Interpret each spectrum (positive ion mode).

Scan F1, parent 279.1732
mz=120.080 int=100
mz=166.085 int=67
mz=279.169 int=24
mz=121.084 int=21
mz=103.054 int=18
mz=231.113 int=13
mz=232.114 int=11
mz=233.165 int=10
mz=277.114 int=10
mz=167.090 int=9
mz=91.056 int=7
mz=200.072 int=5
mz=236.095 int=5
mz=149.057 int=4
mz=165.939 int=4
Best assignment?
[M+H]+ of C15H22N2O3; a weak lead is H-Leu-Phe-OH, CC(C)CC(N)C(=O)NC(Cc1ccccc1)C(=O)O or something close to it. Likely class: Carboxylic acids and derivatives. RT 155 s.
Annotated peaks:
- 279.169 = precursor
- 233.165 = C14H21N2O+ (loss of CH2O2)
- 231.113 = C13H15N2O2+ (loss of C2H8O)
- 166.085 = C9H12NO2+ (loss of C6H11NO)
- 120.080 = C8H10N+ (loss of C7H13NO3)
- 103.054 = C8H7+ (loss of C7H16N2O3)

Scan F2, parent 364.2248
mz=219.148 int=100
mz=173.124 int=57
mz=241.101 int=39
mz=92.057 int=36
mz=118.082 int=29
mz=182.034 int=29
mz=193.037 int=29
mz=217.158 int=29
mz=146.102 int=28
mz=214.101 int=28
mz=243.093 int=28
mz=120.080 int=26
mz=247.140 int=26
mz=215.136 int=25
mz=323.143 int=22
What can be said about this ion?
Tentative composition C19H30N3O4+. RT 163 s.
Annotated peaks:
- 247.140 = C14H19N2O2+ (loss of C5H11NO2)
- 219.148 = C13H19N2O+ (loss of C6H11NO3)
- 217.158 = C15H21O+ (loss of C4H9N3O3)
- 215.136 = C10H19N2O3+ (loss of C9H11NO)
- 120.080 = C8H10N+
Chance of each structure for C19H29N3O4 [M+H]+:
- Val-Phe-Val, CC(C)C(N)C(=O)NC(Cc1ccccc1)C(=O)NC(C(=O)O)C(C)C: 34%
- Phe-Val-Val, CC(C)C(NC(=O)C(NC(=O)C(N)Cc1ccccc1)C(C)C)C(=O)O: 8%
- not listed: 58%

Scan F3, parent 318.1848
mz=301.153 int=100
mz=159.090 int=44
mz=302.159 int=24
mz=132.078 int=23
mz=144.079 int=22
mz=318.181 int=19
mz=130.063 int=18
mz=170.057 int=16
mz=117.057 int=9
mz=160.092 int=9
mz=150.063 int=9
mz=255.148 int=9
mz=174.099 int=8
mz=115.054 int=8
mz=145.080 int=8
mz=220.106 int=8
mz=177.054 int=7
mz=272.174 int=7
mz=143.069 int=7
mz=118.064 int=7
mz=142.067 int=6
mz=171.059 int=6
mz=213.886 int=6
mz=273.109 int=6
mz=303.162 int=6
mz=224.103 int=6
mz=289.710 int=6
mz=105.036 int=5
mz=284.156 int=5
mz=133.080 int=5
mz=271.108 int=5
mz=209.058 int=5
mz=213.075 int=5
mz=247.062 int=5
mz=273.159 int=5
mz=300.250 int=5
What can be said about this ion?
Tentative composition C17H24N3O3+. RT 167 s.
Annotated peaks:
- 318.181 = precursor
- 301.153 = C17H21N2O3+ (loss of NH3)
- 273.159 = C16H21N2O2+ (loss of CH3NO)
- 272.174 = C16H22N3O+ (loss of CH2O2)
- 255.148 = C16H19N2O+ (loss of CH5NO2)
- 220.106 = C11H14N3O2+ (loss of C6H10O)
- 177.054 = C10H9O3+ (loss of C7H15N3)
- 170.057 = C6H8N3O3+ (loss of C11H16)
- 159.090 = C10H11N2+ (loss of C7H13NO3)
- 144.079 = C10H10N+ (loss of C7H14N2O3)
- 143.069 = C7H11O3+ (loss of C10H13N3)
- 132.078 = C9H10N+ (loss of C8H14N2O3)
- 130.063 = C9H8N+ (loss of C8H16N2O3)
- 118.064 = C8H8N+
- 115.054 = C9H7+
Chance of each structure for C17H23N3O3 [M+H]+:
- tryptophylisoleucine, CCC(C)C(NC(=O)C(N)Cc1c[nH]c2ccccc12)C(=O)O: 38%
- CC(C)CC(NC(=O)C(N)Cc1c[nH]c2ccccc12)C(=O)O: 6%
- not listed: 56%

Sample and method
Species: Homo sapiens
Mass spectrometer: maXis
Study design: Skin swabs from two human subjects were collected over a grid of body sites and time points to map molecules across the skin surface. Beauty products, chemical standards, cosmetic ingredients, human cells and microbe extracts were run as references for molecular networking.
This injection: material: skin swab
Project: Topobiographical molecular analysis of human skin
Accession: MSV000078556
